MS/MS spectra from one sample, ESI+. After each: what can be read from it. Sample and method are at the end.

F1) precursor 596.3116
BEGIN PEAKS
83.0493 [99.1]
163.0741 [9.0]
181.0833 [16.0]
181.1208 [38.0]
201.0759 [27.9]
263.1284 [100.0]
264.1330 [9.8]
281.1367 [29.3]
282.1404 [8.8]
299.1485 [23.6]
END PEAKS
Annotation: Tentative formulas, best first: C25H51NNaO11S+, score 0.29. RT 12.7 min.

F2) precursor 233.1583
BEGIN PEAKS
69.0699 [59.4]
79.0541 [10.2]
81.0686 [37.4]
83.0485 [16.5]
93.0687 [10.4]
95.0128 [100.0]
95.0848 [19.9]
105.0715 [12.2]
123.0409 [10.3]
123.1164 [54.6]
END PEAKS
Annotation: Tentative formulas, best first: C12H25O2S+, score 0.51. Top candidate: [M+H]+ of C12H24O2S. If C12H25O2S+: fragment formulas: 123.1164 C9H15+, 105.0715 C5H13S+, 95.0848 C7H11+, 93.0687 C7H9+, 83.0485 C5H7O+, 81.0686 C6H9+, 79.0541 C6H7+, 69.0699 C5H9+. RT 12.8 min.

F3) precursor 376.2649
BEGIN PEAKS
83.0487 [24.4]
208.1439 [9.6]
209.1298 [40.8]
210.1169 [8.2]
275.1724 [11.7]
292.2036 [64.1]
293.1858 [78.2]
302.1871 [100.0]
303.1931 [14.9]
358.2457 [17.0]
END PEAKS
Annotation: Likely CC(C)(C)C(=O)Nc1cc(NC(=O)C(C)(C)C)cc(NC(=O)C(C)(C)C)c1 (C21H33N3O3, [M+H]+). Estimated probability 0.74. RT 12.8 min.
Annotated peaks: m/z 83.0487 C5H7O+; m/z 208.1439 C11H18N3O+ (loss of C10H16O2); m/z 209.1298 C11H17N2O2+ (loss of C10H17NO); m/z 275.1724 C16H23N2O2+ from *c1cc(NC(=O)C(C)(C)C)cc(NC(=O)C(C)(C)C)c1; m/z 293.1858 C16H25N2O3+ (loss of C5H9N); m/z 302.1871 C17H24N3O2+ (loss of C4H10O); m/z 358.2457 C21H32N3O2+ (loss of H2O)
Candidates for C21H33N3O3 [M+H]+, with the chance of each: CC(C)(C)C(=O)Nc1cc(NC(=O)C(C)(C)C)cc(NC(=O)C(C)(C)C)c1 (0.74); other (0.26)

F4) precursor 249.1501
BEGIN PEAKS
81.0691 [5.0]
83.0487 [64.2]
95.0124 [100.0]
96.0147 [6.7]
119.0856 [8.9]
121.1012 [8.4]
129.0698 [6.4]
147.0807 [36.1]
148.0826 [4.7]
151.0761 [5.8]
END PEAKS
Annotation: Ion C15H21O3+, likely [M+H]+ of C15H20O3; structure open. Estimated probability 0.85. RT 12.8 min.
Annotated peaks: m/z 81.0691 C6H9+ (loss of C9H12O3); m/z 83.0487 C5H7O+ (loss of C10H14O2); m/z 95.0124 C5H3O2+ (loss of C10H18O); m/z 119.0856 C9H11+ (loss of C6H10O3); m/z 121.1012 C9H13+ (loss of C6H8O3); m/z 129.0698 C10H9+ (loss of C5H12O3); m/z 147.0807 C10H11O+ (loss of C5H10O2); m/z 151.0761 C9H11O2+ (loss of C6H10O)
Candidates for C15H20O3 [M+H]+, with the chance of each: Dehydrongaione, CC(C)=CC(=O)CC1(C)CCC(c2ccoc2)O1 (0.15); 1-(furan-3-yl)-4,8-dimethylnon-7-ene-1,6-dione, CC(C)=CC(=O)CC(C)CCC(=O)c1ccoc1 (0.15); CC(C)=CC(=O)C1C(C)CCC1(O)c1ccoc1 (0.05); other (0.65)

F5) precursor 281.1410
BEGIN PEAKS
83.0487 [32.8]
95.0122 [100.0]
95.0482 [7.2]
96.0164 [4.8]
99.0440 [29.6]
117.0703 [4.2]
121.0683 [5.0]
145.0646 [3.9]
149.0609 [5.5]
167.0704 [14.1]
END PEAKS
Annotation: Ion C15H21O5+, likely [M+H]+ of C15H20O5; structure open. Estimated probability 0.82. RT 13.0 min.
Annotated peaks: m/z 83.0487 C5H7O+ (loss of C10H14O4); m/z 95.0122 C5H3O2+ (loss of C10H18O3); m/z 95.0482 C6H7O+ (loss of C9H14O4); m/z 99.0440 C5H7O2+ (loss of C10H14O3); m/z 117.0703 C9H9+ (loss of C6H12O5); m/z 167.0704 C9H11O3+ (loss of C6H10O2)

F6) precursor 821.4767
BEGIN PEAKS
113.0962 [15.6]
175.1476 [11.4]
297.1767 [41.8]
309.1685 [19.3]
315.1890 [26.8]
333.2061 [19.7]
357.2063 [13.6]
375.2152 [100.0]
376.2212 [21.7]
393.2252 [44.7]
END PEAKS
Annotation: Ion formula probably C44H69O14+. Estimated probability 0.84. RT 13.2 min.
Annotated peaks: m/z 113.0962 C7H13O+; m/z 175.1476 C13H19+; m/z 309.1685 C17H25O5+; m/z 333.2061 C20H29O4+; m/z 357.2063 C22H29O4+; m/z 375.2152 C22H31O5+; m/z 393.2252 C22H33O6+
Candidates for C22H34O7 [2M+H]+, with the chance of each: Forskolin, C=CC1(C)CC(=O)C2(O)C(C)(O1)C(OC(C)=O)C(O)C1C(C)(C)CCC(O)C12C (0.30); Isoforskolin, C=CC1(C)CC(=O)C2(O)C(C)(O1)C(O)C(OC(C)=O)C1C(C)(C)CCC(O)C12C (0.11); C=CC1(C)CC(=O)C2(O1)C(C)(O)C(OC(C)=O)C(O)C1C(C)(C)CCC(O)C12C (0.03); other (0.56)

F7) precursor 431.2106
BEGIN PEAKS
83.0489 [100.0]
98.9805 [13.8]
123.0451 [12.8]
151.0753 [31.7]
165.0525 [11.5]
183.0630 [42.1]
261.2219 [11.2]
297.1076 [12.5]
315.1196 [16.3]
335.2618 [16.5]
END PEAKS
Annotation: Ion formula probably C24H31O7+. Estimated probability 0.53. RT 13.7 min.
Annotated peaks: m/z 83.0489 C5H7O+; m/z 123.0451 C7H7O2+; m/z 151.0753 C9H11O2+; m/z 183.0630 C9H11O4+; m/z 315.1196 C18H19O5+ (loss of C6H12O2)

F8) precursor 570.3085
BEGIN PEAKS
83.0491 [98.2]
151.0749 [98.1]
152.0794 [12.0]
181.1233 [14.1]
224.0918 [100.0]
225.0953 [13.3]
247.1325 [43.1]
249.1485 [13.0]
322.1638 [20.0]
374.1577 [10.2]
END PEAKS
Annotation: Tentative formulas, best first: C32H44NO8+, score 0.34. RT 13.9 min.

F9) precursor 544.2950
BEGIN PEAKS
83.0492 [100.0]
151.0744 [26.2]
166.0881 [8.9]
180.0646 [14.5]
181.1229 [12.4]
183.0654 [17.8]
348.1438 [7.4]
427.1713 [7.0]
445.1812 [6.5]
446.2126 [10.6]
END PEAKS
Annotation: Tentative formulas, best first: C30H42NO8+, score 0.17. RT 13.9 min.

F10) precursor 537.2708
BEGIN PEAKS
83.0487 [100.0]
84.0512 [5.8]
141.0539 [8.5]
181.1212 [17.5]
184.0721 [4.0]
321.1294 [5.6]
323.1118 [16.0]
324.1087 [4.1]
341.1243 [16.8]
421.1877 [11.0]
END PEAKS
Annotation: Unassigned. RT 14.0 min.

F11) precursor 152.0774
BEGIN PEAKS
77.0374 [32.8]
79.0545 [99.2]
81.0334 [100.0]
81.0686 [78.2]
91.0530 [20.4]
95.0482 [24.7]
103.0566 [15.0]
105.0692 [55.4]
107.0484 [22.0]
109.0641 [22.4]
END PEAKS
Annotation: No confident match or formula. RT 14.0 min.

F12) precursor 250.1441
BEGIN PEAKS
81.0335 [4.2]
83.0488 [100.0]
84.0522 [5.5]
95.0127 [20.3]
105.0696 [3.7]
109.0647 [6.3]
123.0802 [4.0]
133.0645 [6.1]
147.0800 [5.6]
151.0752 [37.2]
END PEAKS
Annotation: Tentative formulas, best first: C14H20NO3+, score 0.54. Top candidate: [M+H]+ of C14H19NO3. If C14H20NO3+: main product ions: 151.0752 C9H11O2+, 147.0800 C10H11O+, 133.0645 C9H9O+, 109.0647 C7H9O+, 95.0127 C5H3O2+, 83.0488 C5H7O+, 81.0335 C5H5O+. RT 14.0 min.

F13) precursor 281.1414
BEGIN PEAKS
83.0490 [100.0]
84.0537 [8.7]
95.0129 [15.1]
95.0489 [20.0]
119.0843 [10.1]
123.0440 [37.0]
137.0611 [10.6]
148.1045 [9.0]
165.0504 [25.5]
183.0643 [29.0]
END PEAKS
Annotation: Ion C15H21O5+, likely [M+H]+ of C15H20O5; structure open. Estimated probability 0.79. RT 14.3 min.
Annotated peaks: m/z 83.0490 C5H7O+ (loss of C10H14O4); m/z 95.0129 C5H3O2+ (loss of C10H18O3); m/z 95.0489 C6H7O+ (loss of C9H14O4); m/z 119.0843 C9H11+ (loss of C6H10O5); m/z 123.0440 C7H7O2+ (loss of C8H14O3); m/z 183.0643 C9H11O4+ (loss of C6H10O)

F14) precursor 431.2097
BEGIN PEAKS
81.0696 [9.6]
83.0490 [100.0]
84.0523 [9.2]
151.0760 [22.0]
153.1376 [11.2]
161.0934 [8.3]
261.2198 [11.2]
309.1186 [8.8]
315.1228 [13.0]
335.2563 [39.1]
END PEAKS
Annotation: Ion formula probably C24H31O7+. Estimated probability 0.55. RT 14.3 min.
Annotated peaks: m/z 81.0696 C6H9+; m/z 83.0490 C5H7O+; m/z 151.0760 C9H11O2+; m/z 315.1228 C18H19O5+ (loss of C6H12O2)

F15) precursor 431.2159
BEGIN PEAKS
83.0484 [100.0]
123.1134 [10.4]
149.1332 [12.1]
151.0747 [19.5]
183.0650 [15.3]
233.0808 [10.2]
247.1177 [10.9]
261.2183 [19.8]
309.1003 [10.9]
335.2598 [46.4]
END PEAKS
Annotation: Low-mass fragments fit 149.1332 C11H17+. RT 14.3 min.

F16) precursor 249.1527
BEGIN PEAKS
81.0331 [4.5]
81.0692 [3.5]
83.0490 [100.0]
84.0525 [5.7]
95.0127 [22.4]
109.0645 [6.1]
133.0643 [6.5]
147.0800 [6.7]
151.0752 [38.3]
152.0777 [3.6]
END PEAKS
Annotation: Ion C15H21O3+, likely [M+H]+ of C15H20O3; structure open. Estimated probability 0.86. RT 14.3 min.
Annotated peaks: m/z 81.0331 C5H5O+ (loss of C10H16O2); m/z 83.0490 C5H7O+ (loss of C10H14O2); m/z 95.0127 C5H3O2+ (loss of C10H18O); m/z 109.0645 C7H9O+ (loss of C8H12O2); m/z 133.0643 C9H9O+ (loss of C6H12O2); m/z 147.0800 C10H11O+ (loss of C5H10O2); m/z 151.0752 C9H11O2+ (loss of C6H10O)
Candidates for C15H20O3 [M+H]+, with the chance of each: Dehydrongaione, CC(C)=CC(=O)CC1(C)CCC(c2ccoc2)O1 (0.15); 1-(furan-3-yl)-4,8-dimethylnon-7-ene-1,6-dione, CC(C)=CC(=O)CC(C)CCC(=O)c1ccoc1 (0.15); CC(C)=CC(=O)C1C(C)CCC1(O)c1ccoc1 (0.05); other (0.65)

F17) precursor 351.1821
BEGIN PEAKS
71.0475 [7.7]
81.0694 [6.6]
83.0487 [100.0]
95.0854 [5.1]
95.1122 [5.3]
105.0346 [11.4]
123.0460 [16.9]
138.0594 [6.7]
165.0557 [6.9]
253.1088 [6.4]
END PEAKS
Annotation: Ion formula probably C19H27O6+. Estimated probability 0.70. RT 14.5 min.
Annotated peaks: m/z 71.0475 C4H7O+; m/z 81.0694 C6H9+; m/z 83.0487 C5H7O+; m/z 95.0854 C7H11+; m/z 105.0346 C7H5O+; m/z 165.0557 C9H9O3+ (loss of C10H18O3); m/z 253.1088 C13H17O5+ (loss of C6H10O)

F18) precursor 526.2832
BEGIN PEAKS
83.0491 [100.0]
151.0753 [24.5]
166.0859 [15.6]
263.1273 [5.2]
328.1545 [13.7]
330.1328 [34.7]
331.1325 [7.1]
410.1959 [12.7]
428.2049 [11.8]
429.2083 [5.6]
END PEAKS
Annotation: Tentative formulas, best first: C30H40NO7+, score 0.78. Top candidate: [M+H]+ of C30H39NO7. If C30H40NO7+: assigned ions: 428.2049 C24H30NO6+, 410.1959 C24H28NO5+, 330.1328 C18H20NO5+, 328.1545 C19H22NO4+, 263.1273 C15H19O4+, 166.0859 C9H12NO2+, 151.0753 C9H11O2+, 83.0491 C5H7O+. RT 14.6 min.

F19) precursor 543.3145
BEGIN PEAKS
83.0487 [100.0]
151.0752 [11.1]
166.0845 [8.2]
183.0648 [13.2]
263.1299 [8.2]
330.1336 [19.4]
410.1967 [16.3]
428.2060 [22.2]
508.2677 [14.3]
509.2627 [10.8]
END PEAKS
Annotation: Tentative formulas, best first: C27H47N2O7S+, score 0.13. RT 14.6 min.

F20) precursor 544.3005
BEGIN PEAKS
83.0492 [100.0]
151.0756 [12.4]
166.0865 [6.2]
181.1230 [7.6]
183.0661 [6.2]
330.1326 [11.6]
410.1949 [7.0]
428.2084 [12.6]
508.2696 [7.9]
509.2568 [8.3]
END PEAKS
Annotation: Tentative formulas, best first: C27H46NO8S+, score 0.13. RT 14.7 min.

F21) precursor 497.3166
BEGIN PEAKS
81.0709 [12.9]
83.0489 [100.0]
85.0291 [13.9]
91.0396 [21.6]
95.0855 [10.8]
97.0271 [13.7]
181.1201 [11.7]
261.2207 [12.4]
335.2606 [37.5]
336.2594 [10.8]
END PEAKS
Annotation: Neutral losses: C6H10O5 to 335.2606. Low-mass fragments fit 95.0855 C7H11+, 85.0291 C4H5O2+, 81.0709 C6H9+. Tentative formulas, best first: C26H46N2O5P+, score 0.21. RT 14.9 min.

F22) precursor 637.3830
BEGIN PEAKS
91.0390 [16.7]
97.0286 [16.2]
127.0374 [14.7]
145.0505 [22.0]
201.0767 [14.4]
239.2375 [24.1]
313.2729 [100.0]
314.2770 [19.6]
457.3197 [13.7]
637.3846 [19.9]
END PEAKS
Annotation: Ion formula probably C31H57O13+. RT 14.9 min.
Annotated peaks: m/z 91.0390 C3H7O3+; m/z 97.0286 C5H5O2+; m/z 127.0374 C6H7O3+; m/z 145.0505 C6H9O4+; m/z 201.0767 C9H13O5+; m/z 239.2375 C16H31O+; m/z 313.2729 C19H37O3+; m/z 637.3846 C31H57O13+ precursor

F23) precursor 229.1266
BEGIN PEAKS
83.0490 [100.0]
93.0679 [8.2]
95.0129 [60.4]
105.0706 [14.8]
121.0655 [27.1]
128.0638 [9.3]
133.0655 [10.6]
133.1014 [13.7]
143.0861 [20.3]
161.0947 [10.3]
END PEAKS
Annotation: Tentative formulas, best first: C12H21O2S+, score 0.75. If C12H21O2S+: peaks explained: 161.0947 C11H13O+, 143.0861 C11H11+, 133.1014 C10H13+, 133.0655 C9H9O+, 121.0655 C8H9O+, 105.0706 C8H9+, 95.0129 C5H3O2+, 83.0490 C5H7O+. RT 15.2 min.

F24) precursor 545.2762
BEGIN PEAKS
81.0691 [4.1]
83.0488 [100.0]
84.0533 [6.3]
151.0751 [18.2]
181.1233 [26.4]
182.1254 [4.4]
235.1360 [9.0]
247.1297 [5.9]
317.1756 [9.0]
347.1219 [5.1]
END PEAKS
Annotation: Ion formula probably C30H41O9+. Estimated probability 0.53. RT 15.2 min.
Annotated peaks: m/z 81.0691 C6H9+; m/z 83.0488 C5H7O+; m/z 151.0751 C9H11O2+; m/z 181.1233 C11H17O2+; m/z 317.1756 C19H25O4+

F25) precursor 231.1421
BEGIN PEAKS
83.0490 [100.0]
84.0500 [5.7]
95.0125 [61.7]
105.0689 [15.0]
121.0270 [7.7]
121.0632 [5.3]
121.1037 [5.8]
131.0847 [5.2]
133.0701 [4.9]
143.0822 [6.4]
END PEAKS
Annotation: Tentative formulas, best first: C12H23O2S+, score 0.44. RT 15.2 min.

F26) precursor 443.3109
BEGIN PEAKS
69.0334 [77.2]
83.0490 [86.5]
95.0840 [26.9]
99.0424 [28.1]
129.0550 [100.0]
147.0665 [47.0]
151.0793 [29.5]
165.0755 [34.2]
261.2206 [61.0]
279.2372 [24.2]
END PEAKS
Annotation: Unknown. RT 15.5 min.

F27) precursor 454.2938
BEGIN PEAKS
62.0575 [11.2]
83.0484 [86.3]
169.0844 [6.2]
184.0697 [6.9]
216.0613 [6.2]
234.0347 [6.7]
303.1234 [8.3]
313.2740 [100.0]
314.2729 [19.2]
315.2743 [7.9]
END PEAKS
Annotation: Ion formula probably C21H45NO7P+. Class: Glycerophospholipids. Estimated probability 0.80. RT 15.6 min.
Annotated peaks: m/z 83.0484 C5H7O+; m/z 169.0844 C9H13O3+; m/z 216.0613 C5H15NO6P+; m/z 313.2740 C19H37O3+ (loss of C2H8NO4P)

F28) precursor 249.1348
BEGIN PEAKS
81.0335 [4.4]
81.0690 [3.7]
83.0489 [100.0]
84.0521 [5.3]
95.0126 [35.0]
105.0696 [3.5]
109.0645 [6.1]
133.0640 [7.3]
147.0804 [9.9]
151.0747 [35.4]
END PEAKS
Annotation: Tentative formulas, best first: C11H21O6+, score 0.67. Top candidate: [M+H]+ of C11H20O6. If C11H21O6+: fragment formulas: 151.0747 C9H11O2+, 147.0804 C10H11O+, 133.0640 C9H9O+, 109.0645 C7H9O+, 95.0126 C5H3O2+, 83.0489 C5H7O+, 81.0335 C5H5O+. RT 15.6 min.

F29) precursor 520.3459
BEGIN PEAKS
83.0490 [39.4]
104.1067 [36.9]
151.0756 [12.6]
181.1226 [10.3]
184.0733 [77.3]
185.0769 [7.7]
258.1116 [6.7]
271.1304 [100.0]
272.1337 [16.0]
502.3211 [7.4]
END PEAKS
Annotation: A weak lead: LPC 18:2, C26H50NO7P, [M+H]+. Estimated probability 0.56. RT 15.6 min.
Annotated peaks: m/z 83.0490 C5H7O+; m/z 104.1067 C5H14NO+; m/z 151.0756 C9H11O2+; m/z 181.1226 C11H17O2+; m/z 184.0733 C5H15NO4P+

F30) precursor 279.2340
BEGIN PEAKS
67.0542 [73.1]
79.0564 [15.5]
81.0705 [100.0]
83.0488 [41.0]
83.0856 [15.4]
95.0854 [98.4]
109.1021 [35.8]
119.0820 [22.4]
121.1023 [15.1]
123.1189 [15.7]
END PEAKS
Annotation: Composition C18H31O2+; not identified further. This scan alone may not settle the call. Estimated probability 0.98. RT 15.7 min.
Annotated peaks: m/z 67.0542 C5H7+; m/z 81.0705 C6H9+ (loss of C12H22O2); m/z 83.0488 C5H7O+ (loss of C13H24O); m/z 83.0856 C6H11+ (loss of C12H20O2); m/z 95.0854 C7H11+ (loss of C11H20O2); m/z 109.1021 C8H13+ (loss of C10H18O2); m/z 121.1023 C9H13+ (loss of C9H18O2)

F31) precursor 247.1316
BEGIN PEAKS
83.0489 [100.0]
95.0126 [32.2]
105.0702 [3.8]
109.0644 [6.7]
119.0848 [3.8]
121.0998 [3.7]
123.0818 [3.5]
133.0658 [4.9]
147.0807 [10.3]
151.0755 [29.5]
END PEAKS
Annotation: Low-mass fragments fit 95.0126 C5H3O2+. Tentative formulas, best first: C10H19N2O5+, score 0.10. RT 16.0 min.

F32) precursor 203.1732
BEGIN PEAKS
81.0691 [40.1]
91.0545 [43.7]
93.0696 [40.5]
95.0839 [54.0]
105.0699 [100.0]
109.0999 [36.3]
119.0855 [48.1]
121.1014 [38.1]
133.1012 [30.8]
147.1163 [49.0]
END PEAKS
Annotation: Unassigned. RT 16.0 min.

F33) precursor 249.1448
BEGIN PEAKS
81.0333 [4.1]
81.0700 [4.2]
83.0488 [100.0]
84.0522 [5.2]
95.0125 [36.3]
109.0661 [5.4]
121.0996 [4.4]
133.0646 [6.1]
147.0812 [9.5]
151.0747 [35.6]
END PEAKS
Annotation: Tentative formulas, best first: C10H21N2O5+, score 0.21. RT 16.1 min.

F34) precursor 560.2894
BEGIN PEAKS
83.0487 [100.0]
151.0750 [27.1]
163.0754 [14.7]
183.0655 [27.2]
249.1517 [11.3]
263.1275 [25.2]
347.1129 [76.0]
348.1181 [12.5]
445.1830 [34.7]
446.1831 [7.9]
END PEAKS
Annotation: Tentative formulas, best first: C30H42NO9+, score 0.29. RT 16.1 min.

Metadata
Organisms in the study include: Myoporeae, Eremophila, Bontia daphnoides, Myoporum
MS platform: micrOTOF-Q II
Material: leaf extract
Title: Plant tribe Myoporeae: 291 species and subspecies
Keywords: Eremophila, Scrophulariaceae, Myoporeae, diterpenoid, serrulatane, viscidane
